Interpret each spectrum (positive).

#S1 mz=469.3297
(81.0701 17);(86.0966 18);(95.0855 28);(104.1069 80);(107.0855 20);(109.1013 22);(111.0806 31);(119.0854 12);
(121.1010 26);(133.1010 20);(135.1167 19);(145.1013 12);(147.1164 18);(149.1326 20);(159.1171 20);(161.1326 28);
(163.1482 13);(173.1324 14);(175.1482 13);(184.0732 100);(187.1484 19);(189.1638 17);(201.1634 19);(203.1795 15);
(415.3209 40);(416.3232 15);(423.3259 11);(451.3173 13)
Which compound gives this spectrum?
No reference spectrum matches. No confident formula. Neutral losses: H2O to 451.3173, CH2O2 to 423.3259. Small ions: 173.1324 C13H17+, 163.1482 C12H19+, 161.1326 C12H17+, 159.1171 C12H15+, 149.1326 C11H17+, 147.1164 C11H15+, 145.1013 C11H13+, 135.1167 C10H15+, 133.1010 C10H13+, 121.1010 C9H13+, 119.0854 C9H11+, 109.1013 C8H13+, 107.0855 C8H11+, 104.1069 C5H14NO+, 95.0855 C7H11+, 86.0966 C5H12N+, 81.0701 C6H9+. Retention time: 4.9 min.

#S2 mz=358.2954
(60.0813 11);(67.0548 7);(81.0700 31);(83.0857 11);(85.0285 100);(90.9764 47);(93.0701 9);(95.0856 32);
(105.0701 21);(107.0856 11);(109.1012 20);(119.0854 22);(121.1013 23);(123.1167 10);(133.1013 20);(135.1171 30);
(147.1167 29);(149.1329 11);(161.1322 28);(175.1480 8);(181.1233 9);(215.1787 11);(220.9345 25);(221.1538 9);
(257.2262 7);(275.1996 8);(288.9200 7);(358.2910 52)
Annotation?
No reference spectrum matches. No confident formula. Small ions: 149.1329 C11H17+, 147.1167 C11H15+, 135.1171 C10H15+, 133.1013 C10H13+, 123.1167 C9H15+, 121.1013 C9H13+, 119.0854 C9H11+, 109.1012 C8H13+, 107.0856 C8H11+, 105.0701 C8H9+, 95.0856 C7H11+, 93.0701 C7H9+, 85.0285 C4H5O2+, 83.0857 C6H11+, 81.0700 C6H9+, 67.0548 C5H7+, 60.0813 C3H10N+. Retention time: 4.9 min.

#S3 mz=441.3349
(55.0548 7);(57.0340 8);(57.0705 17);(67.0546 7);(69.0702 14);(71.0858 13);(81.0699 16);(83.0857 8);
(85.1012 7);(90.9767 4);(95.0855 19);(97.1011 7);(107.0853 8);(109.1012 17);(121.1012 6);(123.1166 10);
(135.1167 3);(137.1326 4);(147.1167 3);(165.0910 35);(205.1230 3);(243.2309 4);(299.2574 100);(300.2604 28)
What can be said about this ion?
Composition C29H45O3+; not identified further. This scan alone may not settle the call. Confidence 0.90. Retention time: 4.9 min.
Fragment ions: 55.0548 C4H7+; 57.0340 C3H5O+; 57.0705 C4H9+; 67.0546 C5H7+; 69.0702 C5H9+; 71.0858 C5H11+; 81.0699 C6H9+; 83.0857 C6H11+; 85.1012 C6H13+; 95.0855 C7H11+; 97.1011 C7H13+; 107.0853 C8H11+; 109.1012 C8H13+; 121.1012 C9H13+; 123.1166 C9H15+; 165.0910 C10H13O2+; 299.2574 C18H35O3+ loss of C11H10

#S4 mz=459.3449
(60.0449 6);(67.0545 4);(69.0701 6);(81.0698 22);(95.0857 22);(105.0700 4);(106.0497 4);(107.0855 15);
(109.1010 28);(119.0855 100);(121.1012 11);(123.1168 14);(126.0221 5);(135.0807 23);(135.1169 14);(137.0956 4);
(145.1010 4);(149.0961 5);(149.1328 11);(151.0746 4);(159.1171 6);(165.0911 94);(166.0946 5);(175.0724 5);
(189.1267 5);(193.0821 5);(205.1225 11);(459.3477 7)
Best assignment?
Composition C29H47O4+; not identified further. Class: Prenol lipids. This scan alone may not settle the call. Confidence 0.95. Retention time: 4.9 min.
Ranked candidates for C29H46O4 [M+H]+: 0.08 CC(=CCCC(C)CCCC(C)CCCC1(C)CCc2c(C)c(O)c(C)c(C)c2O1)C(=O)O (in silico); 0.05 Cc1c(C)c2c(c(C=O)c1O)CCC(C)(C(=O)CCC(C)CCCC(C)CCCC(C)C)O2; 0.87 something else
Fragment ions: 67.0545 C5H7+; 69.0701 C5H9+; 81.0698 C6H9+; 95.0857 C7H11+; 105.0700 C8H9+; 107.0855 C8H11+; 109.1010 C8H13+; 119.0855 C9H11+; 121.1012 C9H13+; 123.1168 C9H15+; 135.0807 C9H11O+; 135.1169 C10H15+; 137.0956 C9H13O+; 145.1010 C11H13+; 149.0961 C10H13O+; 149.1328 C11H17+; 159.1171 C12H15+; 165.0911 C10H13O2+; 189.1267 C13H17O+; 205.1225 C13H17O2+; 459.3477 precursor

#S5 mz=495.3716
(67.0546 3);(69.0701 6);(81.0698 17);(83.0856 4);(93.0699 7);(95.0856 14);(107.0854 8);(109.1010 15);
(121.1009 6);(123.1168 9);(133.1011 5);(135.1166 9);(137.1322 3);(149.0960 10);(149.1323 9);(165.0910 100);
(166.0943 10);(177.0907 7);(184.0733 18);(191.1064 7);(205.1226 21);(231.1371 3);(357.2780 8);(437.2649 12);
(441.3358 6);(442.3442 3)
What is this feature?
C29H51O6+; most likely C29H50O6 as [M+H]+. No structure assigned. This scan alone may not settle the call. Confidence 0.77. Retention time: 4.9 min.
Fragment ions: 69.0701 C5H9+; 81.0698 C6H9+; 93.0699 C7H9+; 95.0856 C7H11+; 107.0854 C8H11+; 109.1010 C8H13+; 121.1009 C9H13+; 123.1168 C9H15+; 133.1011 C10H13+; 135.1166 C10H15+; 149.0960 C10H13O+; 149.1323 C11H17+; 165.0910 C10H13O2+; 177.0907 C11H13O2+; 184.0733 C9H12O4+•; 191.1064 C12H15O2+; 205.1226 C13H17O2+; 441.3358 C29H45O3+ loss of 3 H2O

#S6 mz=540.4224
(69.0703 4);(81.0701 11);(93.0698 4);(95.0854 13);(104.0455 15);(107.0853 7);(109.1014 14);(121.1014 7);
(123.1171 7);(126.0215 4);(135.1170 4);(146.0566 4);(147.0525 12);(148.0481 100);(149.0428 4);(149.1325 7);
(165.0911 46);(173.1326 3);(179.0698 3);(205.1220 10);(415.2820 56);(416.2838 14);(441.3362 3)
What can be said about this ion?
Best ion formula, uncertain: C31H58NO6+. This scan alone may not settle the call. Much of the strong signal is not assigned to this ion. Retention time: 4.9 min.

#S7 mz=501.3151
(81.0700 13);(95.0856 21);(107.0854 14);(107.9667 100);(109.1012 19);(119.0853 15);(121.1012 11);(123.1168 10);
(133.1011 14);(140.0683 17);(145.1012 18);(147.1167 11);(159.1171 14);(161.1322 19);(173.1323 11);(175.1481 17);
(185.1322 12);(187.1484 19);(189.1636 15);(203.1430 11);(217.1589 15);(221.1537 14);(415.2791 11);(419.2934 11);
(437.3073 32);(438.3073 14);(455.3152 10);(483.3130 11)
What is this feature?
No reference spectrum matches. Tentative formulas, best first: C29H45N2O3S+ 0.12. Small ions: 173.1323 C13H17+, 161.1322 C12H17+, 159.1171 C12H15+, 147.1167 C11H15+, 145.1012 C11H13+, 133.1011 C10H13+, 123.1168 C9H15+, 121.1012 C9H13+, 119.0853 C9H11+, 109.1012 C8H13+, 107.0854 C8H11+, 95.0856 C7H11+, 81.0700 C6H9+. Retention time: 4.9 min.

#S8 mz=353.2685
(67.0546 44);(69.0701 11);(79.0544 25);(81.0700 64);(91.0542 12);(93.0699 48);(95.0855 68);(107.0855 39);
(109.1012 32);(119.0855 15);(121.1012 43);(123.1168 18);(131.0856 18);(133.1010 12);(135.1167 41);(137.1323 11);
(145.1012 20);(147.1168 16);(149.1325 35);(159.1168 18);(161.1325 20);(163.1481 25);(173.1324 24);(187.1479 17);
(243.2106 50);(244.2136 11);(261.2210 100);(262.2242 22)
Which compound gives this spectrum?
Tentatively the lipid MG 18:3 (C21H36O4, [M+H]+). Confidence 0.57. Retention time: 5.0 min.
Fragment ions: 67.0546 C5H7+; 69.0701 C5H9+; 79.0544 C6H7+; 81.0700 C6H9+; 91.0542 C7H7+; 93.0699 C7H9+; 95.0855 C7H11+; 107.0855 C8H11+; 109.1012 C8H13+; 119.0855 C9H11+; 121.1012 C9H13+; 123.1168 C9H15+; 131.0856 C10H11+; 133.1010 C10H13+; 135.1167 C10H15+; 137.1323 C10H17+; 145.1012 C11H13+; 147.1168 C11H15+; 149.1325 C11H17+; 159.1168 C12H15+ loss of C9H22O4; 161.1325 C12H17+ loss of C9H20O4; 163.1481 C12H19+ loss of C9H18O4; 173.1324 C13H17+ loss of C8H20O4; 187.1479 C14H19+ loss of C7H18O4; 243.2106 C18H27+ loss of C3H10O4; 261.2210 C18H29O+ loss of C3H8O3

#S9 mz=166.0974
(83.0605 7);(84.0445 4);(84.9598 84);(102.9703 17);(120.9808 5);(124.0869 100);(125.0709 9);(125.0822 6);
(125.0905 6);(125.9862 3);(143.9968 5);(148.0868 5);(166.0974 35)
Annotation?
Best ion formula, uncertain: C8H12N3O+. Retention time: 5.0 min.

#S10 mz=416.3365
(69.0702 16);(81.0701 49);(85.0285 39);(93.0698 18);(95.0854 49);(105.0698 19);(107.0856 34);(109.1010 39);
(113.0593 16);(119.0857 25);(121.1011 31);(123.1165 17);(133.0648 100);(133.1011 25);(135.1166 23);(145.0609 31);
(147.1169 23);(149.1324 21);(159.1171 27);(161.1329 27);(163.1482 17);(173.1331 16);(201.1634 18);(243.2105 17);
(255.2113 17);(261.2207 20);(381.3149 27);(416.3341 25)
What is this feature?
Best ion formula, uncertain: C23H46NO5+. This ion alone may not settle the call. Confidence 0.78. Retention time: 5.0 min.
Fragment ions: 69.0702 C5H9+; 81.0701 C6H9+; 85.0285 C4H5O2+; 93.0698 C7H9+; 95.0854 C7H11+; 105.0698 C8H9+; 107.0856 C8H11+; 109.1010 C8H13+; 113.0593 C6H9O2+; 119.0857 C9H11+; 121.1011 C9H13+; 123.1165 C9H15+; 133.0648 C9H9O+; 133.1011 C10H13+; 135.1166 C10H15+; 147.1169 C11H15+; 149.1324 C11H17+; 159.1171 C12H15+; 161.1329 C12H17+; 163.1482 C12H19+; 173.1331 C13H17+; 201.1634 C15H21+; 416.3341 precursor

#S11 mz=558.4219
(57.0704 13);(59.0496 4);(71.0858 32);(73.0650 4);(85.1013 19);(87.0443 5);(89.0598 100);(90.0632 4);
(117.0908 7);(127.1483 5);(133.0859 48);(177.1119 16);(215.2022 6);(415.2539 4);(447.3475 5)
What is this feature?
[M+NH4]+ of C27H56O10; best candidate, uncertain: CCCCCCCCCOCCOCCOCCOCCOCCOCCOCCOCCOCCO. Class: Organooxygen compounds. Confidence 0.54. Retention time: 5.0 min.
Ranked candidates for C27H56O10 [M+NH4]+: 0.54 CCCCCCCCCOCCOCCOCCOCCOCCOCCOCCOCCOCCO; 0.46 something else
Fragment ions: 57.0704 C4H9+; 71.0858 C5H11+; 85.1013 C6H13+; 87.0443 C4H7O2+; 89.0598 C4H9O2+; 117.0908 C6H13O2+; 127.1483 C9H19+; 133.0859 C6H13O3+; 177.1119 C8H17O4+; 215.2022 C13H27O2+; 415.2539 C18H39O10+ loss of C9H21N

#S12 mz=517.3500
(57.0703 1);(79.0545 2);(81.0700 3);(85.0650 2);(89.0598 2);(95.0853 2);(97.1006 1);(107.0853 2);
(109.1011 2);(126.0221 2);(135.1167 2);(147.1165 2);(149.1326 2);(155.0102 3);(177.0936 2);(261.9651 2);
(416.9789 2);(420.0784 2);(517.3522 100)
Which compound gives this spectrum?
Best ion formula, uncertain: C31H49O6+. This scan alone may not settle the call. Confidence 0.76. Retention time: 5.1 min.
Fragment ions: 57.0703 C4H9+; 79.0545 C6H7+; 81.0700 C6H9+; 85.0650 C5H9O+; 95.0853 C7H11+; 97.1006 C7H13+; 107.0853 C8H11+; 109.1011 C8H13+; 135.1167 C10H15+; 147.1165 C11H15+; 149.1326 C11H17+; 517.3522 precursor

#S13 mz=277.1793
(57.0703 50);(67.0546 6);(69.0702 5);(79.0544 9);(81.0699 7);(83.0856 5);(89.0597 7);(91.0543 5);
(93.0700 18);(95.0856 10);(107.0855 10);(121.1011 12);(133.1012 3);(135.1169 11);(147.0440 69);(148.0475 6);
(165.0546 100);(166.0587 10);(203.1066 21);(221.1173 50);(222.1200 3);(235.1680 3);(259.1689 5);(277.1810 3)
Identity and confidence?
[M+H]+ of C17H24O3; best candidate, uncertain: 3,5-Di-tert-butyl-4-hydroxycinnamic acid, (E)-, CC(C)(C)c1cc(C=CC(=O)O)cc(C(C)(C)C)c1O. Class: Cinnamic acids and derivatives. Confidence 0.69. Retention time: 5.1 min.
Ranked candidates for C17H24O3 [M+H]+: 0.69 3,5-Di-tert-butyl-4-hydroxycinnamic acid, (E)-, CC(C)(C)c1cc(C=CC(=O)O)cc(C(C)(C)C)c1O; 0.04 6,8-ditert-butyl-2-hydroxy-2,3-dihydrochromen-4-one, CC(C)(C)c1cc2c(c(C(C)(C)C)c1)OC(O)CC2=O; 0.27 something else
Fragment ions: 57.0703 C4H9+; 67.0546 C5H7+; 69.0702 C5H9+; 79.0544 C6H7+ loss of C11H18O3; 81.0699 C6H9+ loss of C11H16O3; 83.0856 C6H11+ loss of C11H14O3; 91.0543 C7H7+ loss of C10H18O3; 93.0700 C7H9+ loss of C10H16O3; 95.0856 C7H11+ loss of C10H14O3; 107.0855 C8H11+ loss of C9H14O3; 121.1011 C9H13+ loss of C8H12O3; 135.1169 C10H15+ loss of C7H10O3; 147.0440 C9H7O2+ loss of C8H18O; 165.0546 C9H9O3+ loss of C8H16; 203.1066 C13H15O2+ loss of C4H10O; 221.1173 C13H17O3+ loss of C4H8; 259.1689 C17H23O2+ loss of H2O; 277.1810 precursor

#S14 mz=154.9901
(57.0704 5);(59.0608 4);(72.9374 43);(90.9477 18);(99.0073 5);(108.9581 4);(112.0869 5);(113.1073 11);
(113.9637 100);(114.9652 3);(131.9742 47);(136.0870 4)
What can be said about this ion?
Likely inorganic or metal-containing ion. Confidence 0.80. Retention time: 5.1 min.

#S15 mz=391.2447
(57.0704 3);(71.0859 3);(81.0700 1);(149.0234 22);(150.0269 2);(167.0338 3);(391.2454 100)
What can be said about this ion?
Best ion formula, uncertain: C23H35O5+. This scan alone may not settle the call. Confidence 0.64. Retention time: 5.1 min.
Fragment ions: 57.0704 C4H9+; 71.0859 C5H11+; 81.0700 C6H9+; 149.0234 C8H5O3+; 167.0338 C8H7O4+; 391.2454 precursor

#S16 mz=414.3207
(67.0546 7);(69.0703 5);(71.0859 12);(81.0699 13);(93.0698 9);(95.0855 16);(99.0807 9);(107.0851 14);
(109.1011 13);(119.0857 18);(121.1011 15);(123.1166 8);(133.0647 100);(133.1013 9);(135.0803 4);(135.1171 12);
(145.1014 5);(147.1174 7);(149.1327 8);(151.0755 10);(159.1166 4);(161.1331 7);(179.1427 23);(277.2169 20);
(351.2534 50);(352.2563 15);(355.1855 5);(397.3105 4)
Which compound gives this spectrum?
C23H44NO5+; most likely C23H40O5 as [M+NH4]+. No structure assigned. This scan alone may not settle the call. Confidence 0.80. Retention time: 5.1 min.
Fragment ions: 67.0546 C5H7+; 69.0703 C5H9+; 71.0859 C5H11+; 81.0699 C6H9+; 93.0698 C7H9+; 95.0855 C7H11+; 99.0807 C6H11O+; 107.0851 C8H11+; 109.1011 C8H13+; 119.0857 C9H11+; 121.1011 C9H13+; 123.1166 C9H15+; 133.0647 C9H9O+; 133.1013 C10H13+; 135.0803 C9H11O+; 135.1171 C10H15+; 145.1014 C11H13+; 147.1174 C11H15+; 149.1327 C11H17+; 151.0755 C9H11O2+; 159.1166 C12H15+; 161.1331 C12H17+; 179.1427 C12H19O+; 351.2534 C21H35O4+ loss of C2H9NO

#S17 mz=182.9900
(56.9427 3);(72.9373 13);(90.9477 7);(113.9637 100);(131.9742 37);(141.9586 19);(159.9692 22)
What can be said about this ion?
Likely inorganic or metal-containing ion. Confidence 0.80. Retention time: 5.1 min.

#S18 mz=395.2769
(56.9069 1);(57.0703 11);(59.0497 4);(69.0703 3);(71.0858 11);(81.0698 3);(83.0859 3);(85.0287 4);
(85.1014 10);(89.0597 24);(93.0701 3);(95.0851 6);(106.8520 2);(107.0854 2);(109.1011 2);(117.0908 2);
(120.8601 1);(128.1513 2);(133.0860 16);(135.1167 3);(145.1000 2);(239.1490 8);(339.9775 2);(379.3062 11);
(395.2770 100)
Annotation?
C21H40NaO5+; most likely C21H40O5 as [M+Na]+. No structure assigned. This scan alone may not settle the call. Confidence 0.72. Retention time: 5.1 min.
Fragment ions: 57.0703 C4H9+; 59.0497 C3H7O+; 69.0703 C5H9+; 71.0858 C5H11+; 81.0698 C6H9+; 83.0859 C6H11+; 85.0287 C4H5O2+; 85.1014 C6H13+; 93.0701 C7H9+; 95.0851 C7H11+; 107.0854 C8H11+; 109.1011 C8H13+; 117.0908 C6H13O2+; 135.1167 C10H15+; 395.2770 precursor

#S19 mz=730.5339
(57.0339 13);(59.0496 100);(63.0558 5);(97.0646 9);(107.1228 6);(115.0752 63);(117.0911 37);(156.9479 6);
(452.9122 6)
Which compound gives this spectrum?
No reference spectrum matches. No confident formula. Small ions: 59.0496 C3H7O+, 57.0339 C3H5O+. Retention time: 5.1 min.

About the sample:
Organism or sample type: Mus musculus
Acquired on: Q Exactive
Preparation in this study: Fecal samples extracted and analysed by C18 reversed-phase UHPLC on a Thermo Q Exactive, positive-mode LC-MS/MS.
Method: C18 RP UHPLC, Q Exactive, positive mode
Latitude and longitude as deposited: 42.06 N, 87.67 W
Time: before sleep disruption
Treatment: sleep disruption
Medium: high-fat diet
Strain: C57BL/6N
Material: feces
Title: ONR MouseStudy
